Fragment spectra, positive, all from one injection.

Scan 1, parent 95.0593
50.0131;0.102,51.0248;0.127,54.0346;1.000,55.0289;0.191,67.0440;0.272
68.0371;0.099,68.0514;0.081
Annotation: Best ion formula, uncertain: C5H7N2+. Eluted at 15 s.
Annotated peaks: 54.0346 C3H4N+ (C2H3N lost); 55.0289 C2H3N2+ (C3H4 lost)

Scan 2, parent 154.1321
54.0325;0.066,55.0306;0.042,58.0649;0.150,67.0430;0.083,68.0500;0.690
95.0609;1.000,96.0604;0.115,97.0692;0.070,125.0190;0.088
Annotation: Candidate ion formulas, none certain: C8H16N3+ (score 0.22, explains 71%). Small ions: 58.0649 C3H8N+, 54.0325 C3H4N+. Eluted at 16 s.

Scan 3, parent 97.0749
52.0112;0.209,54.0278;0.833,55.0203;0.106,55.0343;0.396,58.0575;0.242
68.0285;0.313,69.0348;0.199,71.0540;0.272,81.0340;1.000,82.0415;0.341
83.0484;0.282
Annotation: Best ion formula, uncertain: C5H9N2+. A better scan would help confirm this. Much of the strong signal is not assigned to this ion. Eluted at 18 s.

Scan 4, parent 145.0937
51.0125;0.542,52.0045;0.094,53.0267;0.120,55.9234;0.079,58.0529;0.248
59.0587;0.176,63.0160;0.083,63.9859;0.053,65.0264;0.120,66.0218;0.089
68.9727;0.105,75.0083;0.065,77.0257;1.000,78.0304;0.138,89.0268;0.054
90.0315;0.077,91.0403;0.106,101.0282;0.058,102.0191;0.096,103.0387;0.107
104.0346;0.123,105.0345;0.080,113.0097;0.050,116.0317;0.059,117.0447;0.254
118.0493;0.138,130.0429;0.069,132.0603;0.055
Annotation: No confident match or formula. Eluted at 29 s.

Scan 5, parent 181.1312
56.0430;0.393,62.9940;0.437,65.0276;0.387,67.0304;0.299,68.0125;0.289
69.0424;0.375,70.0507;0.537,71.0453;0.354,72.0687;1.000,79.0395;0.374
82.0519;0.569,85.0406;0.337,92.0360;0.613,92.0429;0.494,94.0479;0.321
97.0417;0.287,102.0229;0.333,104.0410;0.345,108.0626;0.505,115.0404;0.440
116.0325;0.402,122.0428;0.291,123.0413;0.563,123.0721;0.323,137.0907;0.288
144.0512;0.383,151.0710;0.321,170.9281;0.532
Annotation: Small ions: 68.0125 C3H2NO+. Eluted at 30 s.

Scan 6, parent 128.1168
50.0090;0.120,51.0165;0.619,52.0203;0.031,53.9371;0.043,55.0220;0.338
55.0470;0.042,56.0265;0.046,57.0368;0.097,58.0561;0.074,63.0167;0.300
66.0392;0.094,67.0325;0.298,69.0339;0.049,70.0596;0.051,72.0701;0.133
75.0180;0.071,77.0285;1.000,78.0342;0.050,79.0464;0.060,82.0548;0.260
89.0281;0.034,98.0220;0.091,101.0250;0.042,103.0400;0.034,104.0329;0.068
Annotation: Ion formula C6H14N3+; adduct and structure open. A better scan would help confirm this. Much of the strong signal is not assigned to this ion. Eluted at 26 s.

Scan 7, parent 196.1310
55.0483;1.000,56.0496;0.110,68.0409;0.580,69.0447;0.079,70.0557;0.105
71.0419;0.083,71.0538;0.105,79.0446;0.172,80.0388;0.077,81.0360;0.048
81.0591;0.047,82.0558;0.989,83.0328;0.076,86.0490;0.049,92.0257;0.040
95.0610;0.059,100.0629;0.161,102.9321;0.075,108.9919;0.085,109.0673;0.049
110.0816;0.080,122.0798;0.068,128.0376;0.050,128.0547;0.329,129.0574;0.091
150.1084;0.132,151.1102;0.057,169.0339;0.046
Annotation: Best ion formula, uncertain: C11H18NO2+. A better scan would help confirm this. Much of the strong signal is not assigned to this ion. Eluted at 26 s.

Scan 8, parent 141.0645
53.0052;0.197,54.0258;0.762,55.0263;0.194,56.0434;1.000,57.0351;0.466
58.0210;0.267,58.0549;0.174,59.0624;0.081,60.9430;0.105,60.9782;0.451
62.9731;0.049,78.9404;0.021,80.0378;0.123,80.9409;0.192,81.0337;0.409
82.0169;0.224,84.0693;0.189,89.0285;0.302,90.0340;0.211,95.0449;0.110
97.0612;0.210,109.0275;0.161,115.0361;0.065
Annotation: Ion formula C6H9N2O2+; adduct and structure open. A better scan would help confirm this. Much of the strong signal is not assigned to this ion. Eluted at 22 s.

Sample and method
Species named by the depositors: Marine sponges, algae and tunicates
Study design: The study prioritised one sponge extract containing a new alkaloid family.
This injection: material: marine sponge n-BuOH extract; method: UPLC-QTOF MS/MS, Agilent 6545; extract: n-BuOH partition of EtOH extract
Study: Marine Specimens Lab
